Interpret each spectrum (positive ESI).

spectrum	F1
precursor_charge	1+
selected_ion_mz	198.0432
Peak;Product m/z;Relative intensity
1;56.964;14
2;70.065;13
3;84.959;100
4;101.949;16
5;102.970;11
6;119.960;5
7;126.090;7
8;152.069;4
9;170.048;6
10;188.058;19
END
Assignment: Likely calcium adduct ion: CaC7H12NO3+. Eluted at 7.2 min.

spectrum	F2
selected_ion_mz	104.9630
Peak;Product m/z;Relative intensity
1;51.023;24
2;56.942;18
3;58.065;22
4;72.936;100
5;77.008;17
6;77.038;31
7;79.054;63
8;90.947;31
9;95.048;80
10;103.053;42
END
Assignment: Losses from the precursor: CH4O to 72.936. Eluted at 7.2 min.

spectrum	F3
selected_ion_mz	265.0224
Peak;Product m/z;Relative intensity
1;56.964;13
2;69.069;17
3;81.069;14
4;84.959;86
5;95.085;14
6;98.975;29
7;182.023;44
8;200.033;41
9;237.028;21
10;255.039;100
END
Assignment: Losses from the precursor: C6H12O6 to 84.959. Eluted at 7.2 min.

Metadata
Species: Homo sapiens
Mass spectrometer: Orbitrap Fusion Lumos
Preparation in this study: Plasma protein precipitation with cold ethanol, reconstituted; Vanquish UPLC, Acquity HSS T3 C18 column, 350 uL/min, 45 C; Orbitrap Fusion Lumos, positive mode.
Sample: extract: cold ethanol protein precipitation; group: suite 2 material C; material: plasma (NIST RM 8231 suite); method: C18 HSS T3, positive mode
Dataset: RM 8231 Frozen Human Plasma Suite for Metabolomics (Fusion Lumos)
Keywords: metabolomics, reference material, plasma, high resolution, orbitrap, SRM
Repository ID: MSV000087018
